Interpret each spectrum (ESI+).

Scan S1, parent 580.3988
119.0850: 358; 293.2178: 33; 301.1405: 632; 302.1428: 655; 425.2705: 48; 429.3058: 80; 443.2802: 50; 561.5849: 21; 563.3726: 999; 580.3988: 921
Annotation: Mass differences fit NH3 to 563.3726. Low-mass fragments fit 119.0850 C9H11+. RT = 4.0 min

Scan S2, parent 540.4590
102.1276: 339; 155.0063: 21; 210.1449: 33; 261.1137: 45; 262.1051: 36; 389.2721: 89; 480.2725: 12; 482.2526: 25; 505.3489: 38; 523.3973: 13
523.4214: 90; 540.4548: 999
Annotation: Low-mass fragments fit 102.1276 C6H16N+. Formula candidates: C32H62NO5+ (score 0.16, explains 52%). RT = 4.1 min

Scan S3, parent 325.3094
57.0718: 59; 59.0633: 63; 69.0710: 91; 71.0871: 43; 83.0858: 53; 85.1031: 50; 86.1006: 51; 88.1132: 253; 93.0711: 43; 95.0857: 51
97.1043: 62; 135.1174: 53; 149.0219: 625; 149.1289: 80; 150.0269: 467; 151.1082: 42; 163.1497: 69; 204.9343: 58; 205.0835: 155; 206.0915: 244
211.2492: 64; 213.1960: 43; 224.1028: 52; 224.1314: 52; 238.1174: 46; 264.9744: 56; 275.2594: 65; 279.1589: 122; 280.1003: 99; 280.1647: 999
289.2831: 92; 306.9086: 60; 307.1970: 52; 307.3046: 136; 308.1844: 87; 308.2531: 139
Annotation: Best ion formula, uncertain: C21H41O2+. This spectrum alone may not be enough to confirm it. RT = 4.1 min

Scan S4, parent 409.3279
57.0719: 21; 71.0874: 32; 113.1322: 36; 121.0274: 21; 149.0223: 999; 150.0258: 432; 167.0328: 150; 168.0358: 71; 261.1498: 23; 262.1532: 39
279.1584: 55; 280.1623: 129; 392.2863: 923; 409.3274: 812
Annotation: The ion is C23H46NaO4+. Another ion of the same compound would help confirm this. RT = 4.1 min

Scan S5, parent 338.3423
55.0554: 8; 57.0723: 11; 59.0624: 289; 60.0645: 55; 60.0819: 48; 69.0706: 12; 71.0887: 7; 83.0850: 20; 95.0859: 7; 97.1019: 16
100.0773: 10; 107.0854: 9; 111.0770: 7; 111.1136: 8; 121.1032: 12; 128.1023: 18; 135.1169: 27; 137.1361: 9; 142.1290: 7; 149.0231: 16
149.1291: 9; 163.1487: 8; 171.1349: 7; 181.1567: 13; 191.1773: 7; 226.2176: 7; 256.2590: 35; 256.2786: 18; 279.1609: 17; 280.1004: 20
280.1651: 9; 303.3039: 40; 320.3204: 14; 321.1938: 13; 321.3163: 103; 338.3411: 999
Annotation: The ion is C22H44NO+. RT = 4.1 min

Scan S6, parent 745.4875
163.1109: 40 [C11H15O+]; 219.1739: 876 [C15H23O+]; 672.4002: 34; 728.4632: 167 [C44H62N3O6+ (NH3 lost)]; 745.4897: 999 [precursor]
Annotation: [M+NH4]+ of C44H61N3O6; best candidate, uncertain: CC(C)(C)c1cc(Cn2c(=O)n(Cc3cc(C(C)(C)C)c(O)c(C(C)(C)C)c3)c(=O)n(Cc3cc(C(C)(C)C)c(O)c(C(C)(C)C)c3)c2=O)ccc1O. Estimated probability 0.67. RT = 4.2 min.
Possible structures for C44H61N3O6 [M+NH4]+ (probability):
CC(C)(C)c1cc(Cn2c(=O)n(Cc3cc(C(C)(C)C)c(O)c(C(C)(C)C)c3)c(=O)n(Cc3cc(C(C)(C)C)c(O)c(C(C)(C)C)c3)c2=O)ccc1O, p=67%
something else, p=33%

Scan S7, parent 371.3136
55.0577: 23; 57.0719: 40; 59.0632: 162; 71.0870: 39; 83.0511: 45; 101.0596: 149 [C5H9O2+]; 101.1096: 16; 111.0442: 265 [C6H7O2+]; 129.0533: 728 [C6H9O3+]; 147.0639: 191 [C6H11O4+]
166.9521: 42; 241.1785: 232 [C14H25O3+]; 259.1921: 220; 268.2598: 18; 268.9749: 70; 312.2982: 26; 326.3424: 22; 353.2662: 30; 354.2847: 15; 354.3378: 78
355.2088: 25; 356.2386: 23; 371.3151: 999 [precursor]
Annotation: Best ion formula, uncertain: C22H43O4+. This scan alone may not settle the call. Estimated probability 0.62. RT = 4.3 min.
Possible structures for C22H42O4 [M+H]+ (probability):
Di(2-ethylhexyl) adipate, CCCCC(CC)COC(=O)CCCCC(=O)OCC(CC)CCCC, p=30%
bis(2,2,4-trimethylpentyl) hexanedioate, CC(C)CC(C)(C)COC(=O)CCCCC(=O)OCC(C)(C)CC(C)C, p=3%
something else, p=67%

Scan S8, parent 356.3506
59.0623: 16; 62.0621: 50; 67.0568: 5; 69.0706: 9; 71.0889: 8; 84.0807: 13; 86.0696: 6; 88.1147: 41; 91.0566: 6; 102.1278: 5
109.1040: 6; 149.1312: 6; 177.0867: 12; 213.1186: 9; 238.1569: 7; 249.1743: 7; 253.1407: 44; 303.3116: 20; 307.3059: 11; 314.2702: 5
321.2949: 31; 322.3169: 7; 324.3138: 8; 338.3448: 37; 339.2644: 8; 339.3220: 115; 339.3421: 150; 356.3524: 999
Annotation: The ion is C22H46NO2+. RT = 4.3 min

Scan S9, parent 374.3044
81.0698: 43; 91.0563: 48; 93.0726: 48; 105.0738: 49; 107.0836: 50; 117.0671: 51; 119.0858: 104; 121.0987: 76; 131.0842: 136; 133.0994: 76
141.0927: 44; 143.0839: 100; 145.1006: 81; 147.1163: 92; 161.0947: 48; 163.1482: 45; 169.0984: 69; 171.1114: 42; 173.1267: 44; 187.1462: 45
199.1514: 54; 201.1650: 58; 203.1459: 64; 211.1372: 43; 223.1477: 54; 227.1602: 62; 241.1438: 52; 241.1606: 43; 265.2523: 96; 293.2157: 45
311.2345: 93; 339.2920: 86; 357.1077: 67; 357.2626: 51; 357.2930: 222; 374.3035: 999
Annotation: Best ion formula, uncertain: C24H40NO2+. RT = 4.3 min

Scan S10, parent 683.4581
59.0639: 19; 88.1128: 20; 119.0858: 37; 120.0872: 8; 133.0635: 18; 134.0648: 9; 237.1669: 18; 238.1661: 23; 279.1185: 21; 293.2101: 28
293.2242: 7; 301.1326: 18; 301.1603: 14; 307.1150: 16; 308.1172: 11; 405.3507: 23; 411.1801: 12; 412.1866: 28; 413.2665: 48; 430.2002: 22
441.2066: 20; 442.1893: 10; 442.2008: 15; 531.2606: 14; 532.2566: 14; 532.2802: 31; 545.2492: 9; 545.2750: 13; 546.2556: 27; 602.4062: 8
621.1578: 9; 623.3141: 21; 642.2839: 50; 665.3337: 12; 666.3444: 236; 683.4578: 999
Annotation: Low-mass fragments fit 119.0858 C9H11+, 88.1128 C5H14N+. RT = 4.4 min

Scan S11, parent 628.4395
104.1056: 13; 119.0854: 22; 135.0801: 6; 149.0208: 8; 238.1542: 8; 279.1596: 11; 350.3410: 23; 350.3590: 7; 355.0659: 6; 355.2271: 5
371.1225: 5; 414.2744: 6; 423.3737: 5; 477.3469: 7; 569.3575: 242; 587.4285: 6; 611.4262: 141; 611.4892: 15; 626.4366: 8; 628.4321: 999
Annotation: Low-mass fragments fit 119.0854 C9H11+, 104.1056 C5H14NO+. RT = 4.5 min

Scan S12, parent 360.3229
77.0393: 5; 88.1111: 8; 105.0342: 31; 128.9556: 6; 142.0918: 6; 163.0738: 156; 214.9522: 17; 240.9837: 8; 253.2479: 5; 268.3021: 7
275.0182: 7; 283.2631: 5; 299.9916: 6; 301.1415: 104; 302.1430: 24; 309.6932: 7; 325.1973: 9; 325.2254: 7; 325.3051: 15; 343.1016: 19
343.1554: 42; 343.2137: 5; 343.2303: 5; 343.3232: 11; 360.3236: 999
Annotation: The ion is C22H43NNaO+. Another ion of the same compound would help confirm this. RT = 4.5 min

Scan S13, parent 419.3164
57.0723: 46; 59.0644: 10; 71.0874: 97; 85.1007: 57 [C6H13+]; 127.1476: 98 [C9H19+]; 149.0228: 488 [C8H5O3+]; 155.0086: 24; 167.0341: 43 [C8H7O4+]; 244.9205: 11; 244.9740: 11
251.2367: 28 [C17H31O+]; 252.2398: 57; 265.2512: 21 [C18H33O+]; 275.1642: 111 [C17H23O3+]; 293.1731: 104 [C17H25O4+]; 298.9413: 16; 301.1410: 15; 336.9164: 11; 360.3200: 27; 383.3403: 14
384.3176: 16; 401.3476: 14; 402.3131: 26; 402.3425: 43; 419.3165: 999 [precursor]
Annotation: [M+H]+ of C26H42O4; probably Diisononyl phthalate, CC(C)CCCCCCOC(=O)c1ccccc1C(=O)OCCCCCCC(C)C or a near isomer. Estimated probability 0.73. RT = 4.5 min.
Possible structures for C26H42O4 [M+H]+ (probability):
Diisononyl phthalate, CC(C)CCCCCCOC(=O)c1ccccc1C(=O)OCCCCCCC(C)C, p=73%
Bis(3,5,5-trimethylhexyl) phthalate, CC(CCOC(=O)c1ccccc1C(=O)OCCC(C)CC(C)(C)C)CC(C)(C)C, p=8%
something else, p=19%

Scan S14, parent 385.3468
59.0620: 53; 81.0795: 20; 88.1173: 20; 95.0865: 18; 105.0704: 50 [C8H9+]; 109.0634: 17; 121.1010: 21 [C9H13+]; 129.0539: 25; 133.0984: 19; 135.1153: 23 [C10H15+]
145.1034: 36; 147.1102: 20; 159.1144: 50; 175.1488: 33 [C13H19+]; 185.1391: 23; 199.1457: 16; 205.1586: 24 [C14H21O+]; 213.1596: 45; 227.1743: 25; 229.1973: 17
241.1906: 39; 245.2036: 26; 273.2499: 18; 303.1425: 44; 311.2713: 25 [C23H35+ (C4H10O lost)]; 311.2987: 25; 311.3305: 15; 313.2866: 25 [C23H37+ (C4H8O lost)]; 325.2971: 15; 325.3060: 25
344.3466: 118; 367.3358: 460 [C27H43+ (H2O lost)]; 368.2965: 21; 368.3579: 47; 368.3765: 90; 385.3446: 999 [precursor]
Annotation: Likely formula C27H44O ([M+H]+, ion C27H45O+). Class: Steroids and steroid derivatives. Estimated probability 0.83. RT = 4.6 min.
Possible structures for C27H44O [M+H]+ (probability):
Previtamin D3, CC1=C(C=CC2=CCCC3(C)C2CCC3C(C)CCCC(C)C)CC(O)CC1, p=10%
9,10-seco-5(10),6,7-cholestatrien-3-ol, CC1=C(C=C=C2CCCC3(C)C2CCC3C(C)CCCC(C)C)CC(O)CC1, p=8%
CC(C)CCCC(C)C1CCC2C3=CC=C4CCCC(O)C4(C)C3CCC21C, p=3%
something else, p=79%

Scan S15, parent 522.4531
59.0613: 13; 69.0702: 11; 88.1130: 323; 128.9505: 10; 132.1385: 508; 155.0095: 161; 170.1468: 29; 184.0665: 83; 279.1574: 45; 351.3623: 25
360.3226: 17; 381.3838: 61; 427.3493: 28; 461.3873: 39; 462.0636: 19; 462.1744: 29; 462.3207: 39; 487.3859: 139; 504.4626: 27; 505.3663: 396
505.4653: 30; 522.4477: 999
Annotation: Low-mass fragments fit 132.1385 C7H18NO+, 88.1130 C5H14N+. RT = 4.6 min

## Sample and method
Sample origin: Mus musculus
This injection: strain: C57BL/6; treatment: high-fat diet; time: 24 weeks of age; material: sciatic nerve
Dataset: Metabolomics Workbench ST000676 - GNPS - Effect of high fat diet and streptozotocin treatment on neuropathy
